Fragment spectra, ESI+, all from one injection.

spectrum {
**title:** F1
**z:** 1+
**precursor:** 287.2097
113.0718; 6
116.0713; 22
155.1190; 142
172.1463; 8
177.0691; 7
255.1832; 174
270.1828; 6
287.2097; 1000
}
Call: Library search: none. Candidate ion formulas, none certain: C13H27N4O3+ (score 0.75, explains 93%). The first would be C13H26N4O3 as [M+H]+. If C13H27N4O3+: main product ions: 255.1832 C12H23N4O2+, 155.1190 C8H15N2O+. Neutral losses: CH4O to 255.1832. It comes off at 2.7 min.

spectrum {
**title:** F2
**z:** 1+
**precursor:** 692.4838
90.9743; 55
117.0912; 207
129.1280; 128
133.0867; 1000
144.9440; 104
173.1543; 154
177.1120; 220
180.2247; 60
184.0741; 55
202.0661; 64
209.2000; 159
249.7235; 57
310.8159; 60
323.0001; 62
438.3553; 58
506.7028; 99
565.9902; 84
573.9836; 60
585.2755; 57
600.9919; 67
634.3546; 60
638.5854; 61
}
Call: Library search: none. No formula scored well. Low-mass fragments fit 133.0867 C6H13O3+, 129.1280 C8H17O+. Often a marker: 133.0867 (polyethylene glycol unit); isomers are possible. It comes off at 3.3 min.

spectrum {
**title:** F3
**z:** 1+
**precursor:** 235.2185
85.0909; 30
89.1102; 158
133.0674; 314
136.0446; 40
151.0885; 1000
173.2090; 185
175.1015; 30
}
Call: Ion formula probably C15H27N2+. This scan alone may not settle the call. Some main peaks are unassigned, so the spectrum may be mixed. It comes off at 3.8 min.

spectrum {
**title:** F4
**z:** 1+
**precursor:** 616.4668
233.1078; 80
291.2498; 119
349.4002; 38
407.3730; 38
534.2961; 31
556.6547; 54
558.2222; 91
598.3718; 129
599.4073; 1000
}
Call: Ion formula C30H66NO11+; adduct and structure open. This scan alone may not settle the call. Some main peaks are unassigned, so the spectrum may be mixed. It comes off at 3.9 min.

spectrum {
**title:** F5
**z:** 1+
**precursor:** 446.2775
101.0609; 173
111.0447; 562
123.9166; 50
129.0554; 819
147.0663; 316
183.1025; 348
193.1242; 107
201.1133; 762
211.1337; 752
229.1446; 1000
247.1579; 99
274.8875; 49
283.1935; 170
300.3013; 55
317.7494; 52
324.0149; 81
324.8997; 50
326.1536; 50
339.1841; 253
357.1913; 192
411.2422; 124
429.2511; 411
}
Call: Assigned ions: 229.1446 C12H21O4+, 211.1337 C12H19O3+, 201.1133 C10H17O4+, 129.0554 C6H9O3+. Ion C22H40NO8+, likely [M+NH4]+ of C22H36O8; structure open. (p = 0.88). It comes off at 4.1 min.
Structure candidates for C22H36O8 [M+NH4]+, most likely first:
O=C1CCCCC(=O)OCCCCOC(=O)CCCCC(=O)OCCCCCCO1 (in silico), p=0.09
CC1(C)COC(=O)CCCCC(=O)OCC(C)(C)COC(=O)CCCCC(=O)OC1, p=0.04
O=C1CCCCCCC(=O)OCCCCOC(=O)CCCCC(=O)OCCCCO1 (in silico), p=0.03
other, p=0.84

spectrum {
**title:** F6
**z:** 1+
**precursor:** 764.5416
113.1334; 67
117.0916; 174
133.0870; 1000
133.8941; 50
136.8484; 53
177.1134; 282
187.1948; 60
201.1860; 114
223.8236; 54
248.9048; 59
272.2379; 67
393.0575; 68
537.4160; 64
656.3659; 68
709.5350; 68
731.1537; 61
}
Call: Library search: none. No formula scored well. Low-mass fragments fit 133.0870 C6H13O3+, 117.0916 C6H13O2+, 113.1334 C8H17+. Often a marker: 133.0870 (polyethylene glycol unit); isomers are possible. It comes off at 4.2 min.

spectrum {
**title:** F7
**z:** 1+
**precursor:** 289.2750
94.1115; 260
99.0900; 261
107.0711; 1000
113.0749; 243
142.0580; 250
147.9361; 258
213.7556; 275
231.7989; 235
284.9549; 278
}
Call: Ion formula probably C17H37O3+. It comes off at 6.1 min.

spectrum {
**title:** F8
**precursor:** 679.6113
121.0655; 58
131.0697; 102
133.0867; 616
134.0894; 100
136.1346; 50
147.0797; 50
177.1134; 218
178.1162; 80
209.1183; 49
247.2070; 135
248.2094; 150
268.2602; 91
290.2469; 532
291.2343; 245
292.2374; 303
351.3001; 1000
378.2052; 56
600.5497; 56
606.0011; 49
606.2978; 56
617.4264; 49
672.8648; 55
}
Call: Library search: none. No formula scored well. Low-mass fragments fit 133.0867 C6H13O3+, 121.0655 C8H9O+. Often a marker: 133.0867 (polyethylene glycol unit); isomers are possible. It comes off at 6.7 min.

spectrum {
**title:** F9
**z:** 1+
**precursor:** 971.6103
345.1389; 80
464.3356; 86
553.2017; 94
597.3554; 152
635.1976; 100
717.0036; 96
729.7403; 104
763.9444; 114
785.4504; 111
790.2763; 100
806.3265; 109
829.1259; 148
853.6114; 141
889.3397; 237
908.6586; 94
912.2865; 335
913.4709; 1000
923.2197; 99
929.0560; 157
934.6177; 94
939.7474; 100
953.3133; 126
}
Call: Ion formula probably C50H87N2O16+. This ion alone may not settle the call. Some main peaks are unassigned, so the spectrum may be mixed. It comes off at 6.9 min.

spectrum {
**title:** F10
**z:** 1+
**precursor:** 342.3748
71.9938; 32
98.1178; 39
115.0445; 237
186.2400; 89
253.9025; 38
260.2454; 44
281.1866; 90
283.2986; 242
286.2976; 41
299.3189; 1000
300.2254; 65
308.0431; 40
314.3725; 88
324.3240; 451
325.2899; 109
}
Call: Ion formula probably C22H48NO+. It comes off at 7.1 min.

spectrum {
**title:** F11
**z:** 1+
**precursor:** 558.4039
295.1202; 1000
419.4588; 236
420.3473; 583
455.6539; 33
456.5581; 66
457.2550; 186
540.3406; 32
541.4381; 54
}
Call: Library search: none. Candidate ion formulas, none certain: C30H56NO8+ (score 0.16, explains 47%). It comes off at 7.3 min.

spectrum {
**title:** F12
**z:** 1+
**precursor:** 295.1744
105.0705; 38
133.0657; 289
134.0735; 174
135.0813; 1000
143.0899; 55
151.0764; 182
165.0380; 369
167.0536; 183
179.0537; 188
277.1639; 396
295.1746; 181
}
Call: Ion formula probably C17H27O2S+. (p = 0.79). It comes off at 7.3 min.

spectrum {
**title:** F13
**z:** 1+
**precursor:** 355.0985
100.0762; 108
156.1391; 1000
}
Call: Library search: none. Candidate ion formulas, none certain: C17H21Cl2N2O2+ (score 0.14, explains 63%). Low-mass fragments fit 100.0762 C5H10NO+. It comes off at 7.6 min.

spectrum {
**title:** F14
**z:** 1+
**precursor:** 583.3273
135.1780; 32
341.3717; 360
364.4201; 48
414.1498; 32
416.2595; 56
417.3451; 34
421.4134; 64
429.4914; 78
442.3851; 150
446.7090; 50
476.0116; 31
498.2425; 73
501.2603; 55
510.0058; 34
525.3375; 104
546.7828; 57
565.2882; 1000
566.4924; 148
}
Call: Ion formula probably C32H48NaO8+. Some main peaks are unassigned, so the spectrum may be mixed. It comes off at 7.6 min.

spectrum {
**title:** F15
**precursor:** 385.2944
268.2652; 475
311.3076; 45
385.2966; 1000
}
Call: Ion formula C20H42NaO5+; adduct and structure open. This ion alone may not settle the call. It comes off at 7.9 min.

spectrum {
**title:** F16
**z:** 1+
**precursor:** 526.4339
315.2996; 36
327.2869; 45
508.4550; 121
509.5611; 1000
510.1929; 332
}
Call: Ion formula C27H60NO8+; adduct and structure open. This scan alone may not settle the call. Some main peaks are unassigned, so the spectrum may be mixed. It comes off at 8.2 min.

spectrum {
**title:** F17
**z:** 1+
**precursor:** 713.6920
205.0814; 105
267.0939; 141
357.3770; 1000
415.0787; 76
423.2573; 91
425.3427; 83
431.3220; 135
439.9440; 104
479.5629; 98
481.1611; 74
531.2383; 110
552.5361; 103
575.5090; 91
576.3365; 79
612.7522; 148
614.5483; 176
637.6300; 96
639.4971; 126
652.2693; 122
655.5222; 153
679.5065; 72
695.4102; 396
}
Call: Ion formula probably C42H89N4O4+. This ion alone may not settle the call. Some main peaks are unassigned, so the spectrum may be mixed. It comes off at 8.2 min.

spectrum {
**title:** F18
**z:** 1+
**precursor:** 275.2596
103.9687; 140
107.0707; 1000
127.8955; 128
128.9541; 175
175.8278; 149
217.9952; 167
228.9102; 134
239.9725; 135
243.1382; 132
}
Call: Ion formula probably C16H35O3+. This scan alone may not settle the call. It comes off at 8.3 min.

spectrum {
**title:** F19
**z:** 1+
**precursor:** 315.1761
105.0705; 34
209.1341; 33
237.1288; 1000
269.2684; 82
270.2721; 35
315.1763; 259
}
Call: Ion C23H23O+, likely [M+H]+ of C23H22O; structure open. (p = 0.82). It comes off at 8.3 min.

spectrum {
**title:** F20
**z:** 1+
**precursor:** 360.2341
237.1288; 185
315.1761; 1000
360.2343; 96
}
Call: Fragments: 315.1761 C23H23O+, 237.1288 C17H17O+. Ion formula probably C25H30NO+. (p = 0.78). It comes off at 8.4 min.

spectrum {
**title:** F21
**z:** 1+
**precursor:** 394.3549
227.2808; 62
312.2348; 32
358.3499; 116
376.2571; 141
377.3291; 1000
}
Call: Ion C21H48NO5+, likely [M+NH4]+ of C21H44O5; structure open. This scan alone may not settle the call. (p = 0.71). It comes off at 8.8 min.
Structure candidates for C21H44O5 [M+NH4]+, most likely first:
2-[2-[2-(2-tridecoxyethoxy)ethoxy]ethoxy]ethanol, CCCCCCCCCCCCCOCCOCCOCCOCCO, p=0.21
2-[2-[2-[2-(11-methyldodecoxy)ethoxy]ethoxy]ethoxy]ethanol, CC(C)CCCCCCCCCCOCCOCCOCCOCCO, p=0.03
other, p=0.76

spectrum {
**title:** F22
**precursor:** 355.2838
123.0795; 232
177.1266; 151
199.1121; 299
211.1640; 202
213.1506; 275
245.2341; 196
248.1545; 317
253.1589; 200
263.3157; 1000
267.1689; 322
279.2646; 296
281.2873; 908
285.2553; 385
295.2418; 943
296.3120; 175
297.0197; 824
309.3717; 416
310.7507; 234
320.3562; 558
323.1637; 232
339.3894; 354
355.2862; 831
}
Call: Ion formula C19H40NaO4+; adduct and structure open. This ion alone may not settle the call. It comes off at 8.9 min.

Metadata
Organism or sample type: Homo sapiens
Acquired on: LTQ Orbitrap Velos
Preparation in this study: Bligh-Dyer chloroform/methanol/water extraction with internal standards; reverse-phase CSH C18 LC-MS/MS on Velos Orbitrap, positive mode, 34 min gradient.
Time: 48 h
Material: cells
Strain: HEK293T
Dataset: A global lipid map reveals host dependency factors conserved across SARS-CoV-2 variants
